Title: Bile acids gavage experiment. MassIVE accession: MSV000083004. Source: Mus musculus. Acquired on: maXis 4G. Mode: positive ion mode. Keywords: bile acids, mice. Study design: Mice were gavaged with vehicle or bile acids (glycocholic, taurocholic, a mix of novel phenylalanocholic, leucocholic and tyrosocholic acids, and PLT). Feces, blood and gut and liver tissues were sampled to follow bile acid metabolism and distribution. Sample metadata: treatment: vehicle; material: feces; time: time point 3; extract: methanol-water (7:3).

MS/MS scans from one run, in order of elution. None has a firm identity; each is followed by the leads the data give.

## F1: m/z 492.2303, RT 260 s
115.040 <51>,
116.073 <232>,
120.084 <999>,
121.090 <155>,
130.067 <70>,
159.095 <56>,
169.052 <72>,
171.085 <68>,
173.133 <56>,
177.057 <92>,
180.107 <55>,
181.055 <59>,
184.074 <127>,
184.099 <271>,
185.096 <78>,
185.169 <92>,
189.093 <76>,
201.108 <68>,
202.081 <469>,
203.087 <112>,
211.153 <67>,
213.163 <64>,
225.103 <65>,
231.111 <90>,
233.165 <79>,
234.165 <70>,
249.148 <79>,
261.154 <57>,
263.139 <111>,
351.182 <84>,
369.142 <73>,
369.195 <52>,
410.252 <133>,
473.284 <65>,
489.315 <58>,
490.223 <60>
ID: Small ions: 173.133 C13H17+, 115.040 C5H7O3+. No confident formula. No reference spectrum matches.

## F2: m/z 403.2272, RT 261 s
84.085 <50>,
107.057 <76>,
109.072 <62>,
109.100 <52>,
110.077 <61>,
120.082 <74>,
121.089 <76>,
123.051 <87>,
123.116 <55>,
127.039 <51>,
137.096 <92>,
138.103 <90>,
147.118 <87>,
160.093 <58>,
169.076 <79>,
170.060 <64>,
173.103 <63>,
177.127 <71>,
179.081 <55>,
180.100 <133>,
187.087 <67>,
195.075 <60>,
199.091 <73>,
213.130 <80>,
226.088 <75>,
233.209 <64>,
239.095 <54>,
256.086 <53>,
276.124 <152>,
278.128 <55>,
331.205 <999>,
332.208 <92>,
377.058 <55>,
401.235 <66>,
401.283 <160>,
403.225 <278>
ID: Small ions: 147.118 C11H15+, 138.103 C7H12N3+, 120.082 C8H10N+. No confident formula. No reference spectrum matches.

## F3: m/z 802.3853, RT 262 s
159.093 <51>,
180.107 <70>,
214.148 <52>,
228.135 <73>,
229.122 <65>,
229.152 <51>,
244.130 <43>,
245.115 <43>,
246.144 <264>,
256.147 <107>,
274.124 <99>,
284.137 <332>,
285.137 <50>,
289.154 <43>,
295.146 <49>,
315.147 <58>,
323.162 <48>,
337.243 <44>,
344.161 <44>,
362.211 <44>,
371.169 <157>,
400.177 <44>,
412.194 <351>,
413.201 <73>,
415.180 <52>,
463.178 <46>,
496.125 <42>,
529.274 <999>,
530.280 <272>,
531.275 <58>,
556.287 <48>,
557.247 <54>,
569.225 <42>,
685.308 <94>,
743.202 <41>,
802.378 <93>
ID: Ion C40H52N9O9+, likely [M+H]+ of C40H51N9O9; structure open. Likely class: Carboxylic acids and derivatives. Estimated probability 0.88.
Assigned peaks: 557.247: C25H33N8O7+; 371.169: C14H23N6O6+; 295.146: C18H19N2O2+; 256.147: C15H18N3O+; 244.130: C10H18N3O4+; 159.093: C10H11N2+
Ranked candidates for C40H51N9O9 [M+H]+: CC(C)C(NC(=O)C(CCC(N)=O)NC(=O)C(Cc1c[nH]c2ccccc12)NC(=O)C1CCCN1C(=O)C(Cc1c[nH]c2ccccc12)NC(=O)C(N)CO)C(=O)O (in silico): 18%; none of these: 82%

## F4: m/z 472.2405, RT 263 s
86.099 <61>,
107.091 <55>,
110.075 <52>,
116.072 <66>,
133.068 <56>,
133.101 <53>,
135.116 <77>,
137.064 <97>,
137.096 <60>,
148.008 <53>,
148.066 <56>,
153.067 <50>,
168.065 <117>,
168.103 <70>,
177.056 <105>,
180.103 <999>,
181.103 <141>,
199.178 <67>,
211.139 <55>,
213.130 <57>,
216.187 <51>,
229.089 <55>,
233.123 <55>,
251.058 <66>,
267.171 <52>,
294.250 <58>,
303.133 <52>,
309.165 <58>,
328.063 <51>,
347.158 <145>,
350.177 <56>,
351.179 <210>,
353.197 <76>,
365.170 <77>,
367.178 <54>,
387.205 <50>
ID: Small ions: 133.101 C10H13+, 116.072 C5H10NO2+. No confident formula. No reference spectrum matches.

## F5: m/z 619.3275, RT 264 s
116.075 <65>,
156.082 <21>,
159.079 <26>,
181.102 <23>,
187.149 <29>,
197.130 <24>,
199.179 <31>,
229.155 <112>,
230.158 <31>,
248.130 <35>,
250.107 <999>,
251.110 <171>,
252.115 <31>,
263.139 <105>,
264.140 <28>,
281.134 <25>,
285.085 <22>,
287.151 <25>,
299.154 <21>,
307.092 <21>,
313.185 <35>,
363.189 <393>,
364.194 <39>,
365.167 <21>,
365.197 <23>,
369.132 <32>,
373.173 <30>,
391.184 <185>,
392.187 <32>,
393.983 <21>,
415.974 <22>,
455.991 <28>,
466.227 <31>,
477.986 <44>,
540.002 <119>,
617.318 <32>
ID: Ion formula probably C31H47N4O9+. Estimated probability 0.72.
Assigned peaks: 391.184: C15H27N4O8+; 363.189: C14H27N4O7+; 263.139: C14H19N2O3+; 229.155: C11H21N2O3+

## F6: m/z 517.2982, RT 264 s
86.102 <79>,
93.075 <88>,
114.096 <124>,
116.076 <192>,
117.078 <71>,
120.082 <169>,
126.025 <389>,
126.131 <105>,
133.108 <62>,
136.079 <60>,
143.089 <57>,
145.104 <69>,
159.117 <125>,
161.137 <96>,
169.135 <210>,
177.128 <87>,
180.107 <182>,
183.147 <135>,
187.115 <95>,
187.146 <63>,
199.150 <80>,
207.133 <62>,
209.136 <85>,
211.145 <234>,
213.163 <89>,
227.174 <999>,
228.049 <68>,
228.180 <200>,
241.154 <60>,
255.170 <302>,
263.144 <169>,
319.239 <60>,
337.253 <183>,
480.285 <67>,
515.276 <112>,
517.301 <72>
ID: Ion formula probably C26H46NO7S+. The selected precursor is its M+1 isotope peak.

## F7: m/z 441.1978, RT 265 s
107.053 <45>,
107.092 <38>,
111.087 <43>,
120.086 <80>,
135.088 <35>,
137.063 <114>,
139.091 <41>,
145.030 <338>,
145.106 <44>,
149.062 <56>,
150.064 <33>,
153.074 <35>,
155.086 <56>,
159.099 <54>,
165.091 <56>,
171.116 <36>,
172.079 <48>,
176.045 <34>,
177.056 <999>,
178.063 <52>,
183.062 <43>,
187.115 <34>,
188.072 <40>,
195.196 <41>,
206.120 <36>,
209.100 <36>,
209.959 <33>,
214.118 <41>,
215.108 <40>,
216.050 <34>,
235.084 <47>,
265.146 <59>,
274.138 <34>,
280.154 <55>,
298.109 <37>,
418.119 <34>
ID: [M+H]+ of C24H28N2O6; a weak lead is Diferuloyl putrescine, COc1cc(C=CC(=O)NCCCCNC(=O)C=Cc2ccc(O)c(OC)c2)ccc1O or something close to it. Likely class: Cinnamic acids and derivatives. Estimated probability 0.58.
Assigned peaks: 280.154: C15H22NO4+; 265.146: C15H21O4+; 183.062: C4H11N2O6+; 177.056: C10H9O3+; 165.091: C10H13O2+; 155.086: C12H11+; 149.062: C9H9O2+; 145.030: C9H5O2+
Ranked candidates for C24H28N2O6 [M+H]+: Diferuloyl putrescine, COc1cc(C=CC(=O)NCCCCNC(=O)C=Cc2ccc(O)c(OC)c2)ccc1O: 14%; COc1cc(C=CC(=O)N(CCCCN)C(=O)C=Cc2ccc(O)c(OC)c2)ccc1O: 3%; none of these: 83%

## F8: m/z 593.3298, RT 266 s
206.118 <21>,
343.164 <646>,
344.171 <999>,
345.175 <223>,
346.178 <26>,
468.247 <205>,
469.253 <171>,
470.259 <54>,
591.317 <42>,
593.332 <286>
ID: Ion C33H45N4O6+, likely [M+H]+ of C33H44N4O6; structure open. Likely class: Tetrapyrroles and derivatives. Estimated probability 0.73.
Assigned peaks: 593.332: C33H45N4O6+ (precursor); 469.253: C30H33N2O3+; 344.171: C14H24N4O6+•; 343.164: C14H23N4O6+
Ranked candidates for C33H44N4O6 [M+H]+: CCC1=C(C)C(Cc2[nH]c(C=C3N=C(CC4NC(=O)C(C)C4CC)C(C)=C3CCC(=O)O)c(CCC(=O)O)c2C)NC1=O (in silico): 16%; none of these: 84%

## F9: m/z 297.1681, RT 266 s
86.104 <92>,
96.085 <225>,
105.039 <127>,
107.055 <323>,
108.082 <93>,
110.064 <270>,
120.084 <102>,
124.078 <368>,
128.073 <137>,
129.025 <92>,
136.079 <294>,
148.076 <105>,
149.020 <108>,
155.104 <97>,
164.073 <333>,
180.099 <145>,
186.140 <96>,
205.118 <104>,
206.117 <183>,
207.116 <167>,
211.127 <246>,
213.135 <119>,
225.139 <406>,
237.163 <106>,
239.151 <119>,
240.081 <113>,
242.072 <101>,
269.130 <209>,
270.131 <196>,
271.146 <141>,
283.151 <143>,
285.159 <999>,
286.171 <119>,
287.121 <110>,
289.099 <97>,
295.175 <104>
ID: Small ions: 108.082 C7H10N+. No confident formula. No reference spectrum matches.

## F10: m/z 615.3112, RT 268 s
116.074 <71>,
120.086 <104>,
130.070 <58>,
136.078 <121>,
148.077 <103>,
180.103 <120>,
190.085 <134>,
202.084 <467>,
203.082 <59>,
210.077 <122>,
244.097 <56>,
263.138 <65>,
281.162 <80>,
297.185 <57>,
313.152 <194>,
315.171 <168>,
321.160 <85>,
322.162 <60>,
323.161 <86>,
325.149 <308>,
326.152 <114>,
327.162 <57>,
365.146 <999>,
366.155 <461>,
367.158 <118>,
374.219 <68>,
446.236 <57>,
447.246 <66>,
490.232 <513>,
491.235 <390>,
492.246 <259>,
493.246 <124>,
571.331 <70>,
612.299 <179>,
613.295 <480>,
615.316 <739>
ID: [M+Na]+ of C33H44N4O6; best candidate, uncertain: Urobilinogen, CCC1=C(C)C(Cc2[nH]c(Cc3[nH]c(CC4NC(=O)C(C)=C4CC)c(C)c3CCC(=O)O)c(CCC(=O)O)c2C)NC1=O. Likely class: Tetrapyrroles and derivatives. Estimated probability 0.59.
Assigned peaks: 615.316: C33H44N4NaO6+ (precursor); 571.331: C32H44N4NaO4+; 492.246: C32H32N2O3+•; 490.232: C26H33N3NaO5+; 446.236: C28H32NO4+; 325.149: C12H22N4NaO5+; 322.162: C24H20N+; 210.077: C10H12NO4+; 203.082: C11H11N2O2+; 190.085: C9H13NNaO2+; 180.103: C10H14NO2+; 148.077: C9H10NO+
Ranked candidates for C33H44N4O6 [M+Na]+: Urobilinogen, CCC1=C(C)C(Cc2[nH]c(Cc3[nH]c(CC4NC(=O)C(C)=C4CC)c(C)c3CCC(=O)O)c(CCC(=O)O)c2C)NC1=O: 59%; CCC1=C(C)C(Cc2[nH]c(Cc3[nH]c(CC4NC(=O)C(CC)=C4C)c(C)c3CCC(=O)O)c(CCC(=O)O)c2C)NC1=O: 5%; none of these: 36%

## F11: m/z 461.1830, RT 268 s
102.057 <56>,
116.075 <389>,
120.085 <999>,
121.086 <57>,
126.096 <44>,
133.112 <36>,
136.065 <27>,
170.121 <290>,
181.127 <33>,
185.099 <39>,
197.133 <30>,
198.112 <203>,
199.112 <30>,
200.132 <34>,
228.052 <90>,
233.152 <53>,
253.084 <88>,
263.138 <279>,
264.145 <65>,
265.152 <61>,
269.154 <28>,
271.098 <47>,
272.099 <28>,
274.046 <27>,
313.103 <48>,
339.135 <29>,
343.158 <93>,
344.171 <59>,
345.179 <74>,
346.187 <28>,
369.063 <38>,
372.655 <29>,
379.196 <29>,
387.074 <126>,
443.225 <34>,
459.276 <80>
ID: No confident formula. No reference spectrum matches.

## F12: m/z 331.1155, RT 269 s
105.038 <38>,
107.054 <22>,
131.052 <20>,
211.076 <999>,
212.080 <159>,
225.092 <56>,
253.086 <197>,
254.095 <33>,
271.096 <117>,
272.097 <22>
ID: Ion formula probably C18H19O6+. Estimated probability 0.70.
Assigned peaks: 271.096: C16H15O4+; 253.086: C16H13O3+; 225.092: C15H13O2+; 211.076: C14H11O2+
Ranked candidates for C18H18O6 [M+H]+: O=C(O)CCc1ccc(O)c(-c2cc(CCC(=O)O)ccc2O)c1: 30%; O=C(O)CCc1ccc(Oc2cc(CCC(=O)O)ccc2O)cc1: 15%; none of these: 55%

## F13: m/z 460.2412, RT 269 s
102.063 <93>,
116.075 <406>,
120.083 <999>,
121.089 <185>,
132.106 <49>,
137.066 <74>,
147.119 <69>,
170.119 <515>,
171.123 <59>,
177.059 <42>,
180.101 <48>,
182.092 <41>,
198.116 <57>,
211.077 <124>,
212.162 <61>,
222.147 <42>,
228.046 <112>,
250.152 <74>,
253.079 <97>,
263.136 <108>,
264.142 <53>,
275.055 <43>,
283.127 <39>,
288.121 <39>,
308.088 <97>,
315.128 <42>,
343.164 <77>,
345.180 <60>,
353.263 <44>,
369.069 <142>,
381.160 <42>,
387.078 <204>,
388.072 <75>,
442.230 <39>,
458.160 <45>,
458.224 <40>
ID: Ion formula probably C24H34N3O6+. Some main peaks are unassigned, so the spectrum may be mixed.

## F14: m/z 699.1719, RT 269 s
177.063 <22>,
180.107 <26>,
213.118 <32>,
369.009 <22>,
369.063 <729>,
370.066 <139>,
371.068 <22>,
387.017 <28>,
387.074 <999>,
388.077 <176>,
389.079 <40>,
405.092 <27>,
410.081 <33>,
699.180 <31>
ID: Ion formula probably C30H35O19+. A better scan would help confirm this. Estimated probability 0.78.
Assigned peaks: 699.180: C30H35O19+ (precursor); 387.074: C19H15O9+; 369.063: C19H13O8+

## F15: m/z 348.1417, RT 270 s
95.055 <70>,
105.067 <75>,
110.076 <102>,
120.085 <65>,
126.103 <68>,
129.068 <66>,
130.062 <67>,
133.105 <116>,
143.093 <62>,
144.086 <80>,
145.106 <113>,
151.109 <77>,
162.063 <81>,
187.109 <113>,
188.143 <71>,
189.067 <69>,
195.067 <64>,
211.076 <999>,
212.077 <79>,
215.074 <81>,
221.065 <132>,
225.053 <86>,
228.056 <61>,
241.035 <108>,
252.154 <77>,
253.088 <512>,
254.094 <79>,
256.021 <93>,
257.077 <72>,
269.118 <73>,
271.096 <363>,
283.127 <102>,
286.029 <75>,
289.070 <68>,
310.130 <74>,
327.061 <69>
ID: Ion formula probably C18H22NO6+. Estimated probability 0.83.
Assigned peaks: 310.130: C15H20NO6+; 289.070: C15H13O6+; 269.118: C17H17O3+; 253.088: C16H13O3+; 211.076: C14H11O2+; 195.067: C10H11O4+
